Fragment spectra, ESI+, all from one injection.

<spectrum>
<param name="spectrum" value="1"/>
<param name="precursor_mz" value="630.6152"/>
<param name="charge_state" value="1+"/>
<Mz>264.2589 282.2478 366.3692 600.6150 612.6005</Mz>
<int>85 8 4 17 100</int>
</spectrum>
Composition C42H80NO2+; not identified further. A better scan would help confirm this. RT 1454 s.

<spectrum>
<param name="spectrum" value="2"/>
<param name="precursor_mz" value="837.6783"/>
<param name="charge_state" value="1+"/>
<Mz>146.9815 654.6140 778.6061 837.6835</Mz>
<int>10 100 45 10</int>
<ion>"C2H5NaO4P+" "C42H81NNaO2+" "C44H86NNaO6P+ (loss of C3H9N)" "C47H95N2NaO6P+ (precursor)"</ion>
</spectrum>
Probably SM 42:1;O2, C47H95N2O6P, as [M+Na]+. RT 1452 s.

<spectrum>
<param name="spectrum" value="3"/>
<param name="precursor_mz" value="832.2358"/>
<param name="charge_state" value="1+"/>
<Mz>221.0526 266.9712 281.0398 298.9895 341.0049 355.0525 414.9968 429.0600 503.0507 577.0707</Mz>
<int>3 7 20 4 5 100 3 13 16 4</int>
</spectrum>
Likely siloxane background ion. A better scan would help confirm this. RT 1400 s.

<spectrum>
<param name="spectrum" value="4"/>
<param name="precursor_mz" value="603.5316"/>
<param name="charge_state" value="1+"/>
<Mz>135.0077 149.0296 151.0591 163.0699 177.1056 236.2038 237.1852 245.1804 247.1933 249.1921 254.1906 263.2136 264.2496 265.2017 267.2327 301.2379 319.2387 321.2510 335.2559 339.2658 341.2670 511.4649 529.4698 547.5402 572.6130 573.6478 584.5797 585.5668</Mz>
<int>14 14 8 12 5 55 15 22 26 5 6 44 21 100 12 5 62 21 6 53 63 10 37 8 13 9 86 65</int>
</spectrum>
Composition C39H71O4+; not identified further. A better scan would help confirm this. Some main peaks are unassigned, so the spectrum may be mixed. RT 1398 s.

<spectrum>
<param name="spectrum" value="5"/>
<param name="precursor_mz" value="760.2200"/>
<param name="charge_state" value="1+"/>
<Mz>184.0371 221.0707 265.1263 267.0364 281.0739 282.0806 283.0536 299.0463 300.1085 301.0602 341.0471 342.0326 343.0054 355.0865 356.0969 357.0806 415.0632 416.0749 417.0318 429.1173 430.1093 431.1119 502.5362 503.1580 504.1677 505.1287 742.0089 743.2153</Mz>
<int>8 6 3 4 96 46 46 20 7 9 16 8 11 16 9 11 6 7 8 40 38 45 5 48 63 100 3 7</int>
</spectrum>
Likely siloxane background ion. A better scan would help confirm this. RT 1353 s.

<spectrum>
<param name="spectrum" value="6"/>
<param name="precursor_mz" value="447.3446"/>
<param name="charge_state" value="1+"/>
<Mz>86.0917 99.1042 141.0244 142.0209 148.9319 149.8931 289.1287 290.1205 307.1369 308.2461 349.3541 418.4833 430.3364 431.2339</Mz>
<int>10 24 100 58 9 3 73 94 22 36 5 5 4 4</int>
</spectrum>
Tentative composition C28H47O4+. A better scan would help confirm this. Some main peaks are unassigned, so the spectrum may be mixed. RT 1368 s.

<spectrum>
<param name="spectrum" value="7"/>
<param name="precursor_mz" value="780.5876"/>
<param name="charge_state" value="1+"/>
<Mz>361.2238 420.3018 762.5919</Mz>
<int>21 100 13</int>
<ion>"C21H31NO4+•" "" ""</ion>
</spectrum>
Tentative composition C45H83NO7P+. A better scan would help confirm this. RT 1378 s.

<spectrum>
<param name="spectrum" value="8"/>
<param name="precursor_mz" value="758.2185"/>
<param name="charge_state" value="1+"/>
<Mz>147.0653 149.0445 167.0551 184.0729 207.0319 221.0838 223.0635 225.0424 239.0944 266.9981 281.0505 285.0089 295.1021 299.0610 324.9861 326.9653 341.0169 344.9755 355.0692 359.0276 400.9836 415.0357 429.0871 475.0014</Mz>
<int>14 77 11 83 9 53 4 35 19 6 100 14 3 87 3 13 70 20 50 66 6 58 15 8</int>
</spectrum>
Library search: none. No formula scored well. Low-mass fragments fit 149.0445 C5H9O5+, 147.0653 C6H11O4+. RT 1361 s.

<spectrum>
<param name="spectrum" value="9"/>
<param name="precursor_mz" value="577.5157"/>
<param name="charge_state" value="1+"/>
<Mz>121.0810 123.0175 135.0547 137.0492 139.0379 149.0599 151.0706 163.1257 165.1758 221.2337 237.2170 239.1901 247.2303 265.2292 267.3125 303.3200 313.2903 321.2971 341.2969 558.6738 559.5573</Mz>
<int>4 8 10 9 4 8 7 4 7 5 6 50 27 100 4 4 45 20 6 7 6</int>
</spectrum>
Tentative composition C37H69O4+. A better scan would help confirm this. RT 1392 s.

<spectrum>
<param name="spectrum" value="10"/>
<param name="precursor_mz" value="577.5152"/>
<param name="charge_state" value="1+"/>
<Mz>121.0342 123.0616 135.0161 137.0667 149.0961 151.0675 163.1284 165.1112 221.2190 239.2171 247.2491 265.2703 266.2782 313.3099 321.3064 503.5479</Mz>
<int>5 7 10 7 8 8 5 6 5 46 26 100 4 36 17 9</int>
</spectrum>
Composition C37H69O4+; not identified further. A better scan would help confirm this. Some main peaks are unassigned, so the spectrum may be mixed. RT 1383 s.

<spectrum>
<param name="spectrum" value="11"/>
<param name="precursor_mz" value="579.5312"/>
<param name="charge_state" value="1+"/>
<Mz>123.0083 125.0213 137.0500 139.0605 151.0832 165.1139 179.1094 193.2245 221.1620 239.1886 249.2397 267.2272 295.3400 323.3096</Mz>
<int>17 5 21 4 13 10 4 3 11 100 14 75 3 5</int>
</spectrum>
Composition C37H71O4+; not identified further. A better scan would help confirm this. RT 1440 s.

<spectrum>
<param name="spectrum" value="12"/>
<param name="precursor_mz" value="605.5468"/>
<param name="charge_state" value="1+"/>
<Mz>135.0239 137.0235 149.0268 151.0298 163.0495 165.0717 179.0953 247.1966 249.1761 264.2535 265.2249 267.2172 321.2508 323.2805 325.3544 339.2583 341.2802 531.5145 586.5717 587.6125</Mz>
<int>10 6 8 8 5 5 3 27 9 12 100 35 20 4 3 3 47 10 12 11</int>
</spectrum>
Tentative composition C39H73O4+. A better scan would help confirm this. RT 1445 s.

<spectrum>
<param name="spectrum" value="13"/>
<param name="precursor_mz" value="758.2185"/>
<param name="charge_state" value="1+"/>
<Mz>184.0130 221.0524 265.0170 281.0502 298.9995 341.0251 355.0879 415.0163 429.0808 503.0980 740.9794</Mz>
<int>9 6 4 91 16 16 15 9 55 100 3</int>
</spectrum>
Likely siloxane background ion. RT 1361 s.

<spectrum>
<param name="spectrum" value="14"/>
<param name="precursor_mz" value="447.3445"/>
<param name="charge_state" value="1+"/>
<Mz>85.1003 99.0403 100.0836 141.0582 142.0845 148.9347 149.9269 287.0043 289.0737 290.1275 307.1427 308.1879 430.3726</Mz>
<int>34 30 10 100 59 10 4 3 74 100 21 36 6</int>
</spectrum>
Tentative composition C28H47O4+. A better scan would help confirm this. Some main peaks are unassigned, so the spectrum may be mixed. RT 1466 s.

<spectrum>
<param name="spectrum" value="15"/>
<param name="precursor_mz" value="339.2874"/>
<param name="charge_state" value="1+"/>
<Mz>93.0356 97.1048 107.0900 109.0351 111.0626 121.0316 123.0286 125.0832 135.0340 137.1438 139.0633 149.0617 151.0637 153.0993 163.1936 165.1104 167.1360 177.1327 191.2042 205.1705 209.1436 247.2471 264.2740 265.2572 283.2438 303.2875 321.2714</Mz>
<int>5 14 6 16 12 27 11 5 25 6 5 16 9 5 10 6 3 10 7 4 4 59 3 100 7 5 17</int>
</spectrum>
Tentative composition C21H39O3+. Some main peaks are unassigned, so the spectrum may be mixed. RT 1398 s.

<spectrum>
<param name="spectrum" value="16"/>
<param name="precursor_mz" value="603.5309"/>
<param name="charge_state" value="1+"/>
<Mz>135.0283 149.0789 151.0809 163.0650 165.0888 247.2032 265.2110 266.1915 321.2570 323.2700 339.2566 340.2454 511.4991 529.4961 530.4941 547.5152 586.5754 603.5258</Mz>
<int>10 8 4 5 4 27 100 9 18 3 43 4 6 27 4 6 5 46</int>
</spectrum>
Composition C39H71O4+; not identified further. A better scan would help confirm this. Some main peaks are unassigned, so the spectrum may be mixed. RT 1388 s.

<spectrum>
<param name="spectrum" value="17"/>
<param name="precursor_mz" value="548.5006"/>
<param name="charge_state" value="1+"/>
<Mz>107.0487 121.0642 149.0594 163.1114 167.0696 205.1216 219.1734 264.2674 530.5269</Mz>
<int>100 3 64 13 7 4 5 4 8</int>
<ion>"C7H7O+" "" "C9H9O2+" "C11H15O+" "C9H11O3+" "" "C15H23O+" "C18H34N+" ""</ion>
</spectrum>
Likely Irganox 1076, CCCCCCCCCCCCCCCCCCOC(=O)CCc1cc(C(C)(C)C)c(O)c(C(C)(C)C)c1 or a close isomer (C35H62O3, [M+NH4]+). RT 1390 s.
Ranked candidates for C35H62O3 [M+NH4]+: Irganox 1076, CCCCCCCCCCCCCCCCCCOC(=O)CCc1cc(C(C)(C)C)c(O)c(C(C)(C)C)c1: 80%; not listed: 20%

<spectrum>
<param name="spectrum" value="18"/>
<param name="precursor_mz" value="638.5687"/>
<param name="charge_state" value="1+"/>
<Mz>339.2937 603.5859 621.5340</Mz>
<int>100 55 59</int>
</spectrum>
Composition C39H76NO5+; not identified further. A better scan would help confirm this. RT 1387 s.

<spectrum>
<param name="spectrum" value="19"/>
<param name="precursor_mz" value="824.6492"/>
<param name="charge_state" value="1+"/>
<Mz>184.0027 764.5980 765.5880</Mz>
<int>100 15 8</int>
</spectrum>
C48H91NO7P+; most likely C48H90NO7P as [M+H]+. No structure assigned. A better scan would help confirm this. RT 1364 s.

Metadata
Source: Homo sapiens
Mass spectrometer: LTQ Velos ETD
Clinical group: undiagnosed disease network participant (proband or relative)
Method: LC-MS/MS lipidomics positive mode
Material: blood plasma
Title: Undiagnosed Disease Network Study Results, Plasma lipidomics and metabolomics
